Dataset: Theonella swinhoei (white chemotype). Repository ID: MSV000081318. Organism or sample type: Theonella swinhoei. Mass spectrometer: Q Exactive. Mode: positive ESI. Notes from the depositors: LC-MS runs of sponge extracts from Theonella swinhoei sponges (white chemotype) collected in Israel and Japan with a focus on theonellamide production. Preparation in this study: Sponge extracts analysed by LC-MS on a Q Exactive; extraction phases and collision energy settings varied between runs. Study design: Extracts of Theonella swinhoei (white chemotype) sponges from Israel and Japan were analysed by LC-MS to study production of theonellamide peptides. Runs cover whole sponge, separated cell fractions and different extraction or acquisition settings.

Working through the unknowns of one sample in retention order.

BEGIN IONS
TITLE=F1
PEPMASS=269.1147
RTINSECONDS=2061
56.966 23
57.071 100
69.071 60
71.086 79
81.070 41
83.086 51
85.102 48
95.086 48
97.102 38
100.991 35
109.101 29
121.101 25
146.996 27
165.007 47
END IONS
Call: Low-mass fragments fit 97.102 C7H13+, 95.086 C7H11+, 85.102 C6H13+, 83.086 C6H11+, 81.070 C6H9+, 71.086 C5H11+, 69.071 C5H9+, 57.071 C4H9+. No formula scored well. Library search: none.

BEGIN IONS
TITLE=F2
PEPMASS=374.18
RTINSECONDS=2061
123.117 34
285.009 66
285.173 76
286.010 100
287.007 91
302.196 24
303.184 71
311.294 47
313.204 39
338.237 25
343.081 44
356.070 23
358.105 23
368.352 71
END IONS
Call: Low-mass fragments fit 123.117 C9H15+. No formula scored well. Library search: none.

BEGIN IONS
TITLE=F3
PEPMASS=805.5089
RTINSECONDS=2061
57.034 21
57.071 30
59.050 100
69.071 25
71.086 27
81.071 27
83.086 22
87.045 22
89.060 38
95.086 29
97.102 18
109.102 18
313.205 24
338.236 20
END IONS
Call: Low-mass fragments fit 95.086 C7H11+, 89.060 C4H9O2+, 87.045 C4H7O2+, 83.086 C6H11+, 81.071 C6H9+, 71.086 C5H11+, 69.071 C5H9+, 59.050 C3H7O+. Commonly read as 89.060 (polyethylene glycol unit), though other structures fit. No formula scored well. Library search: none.
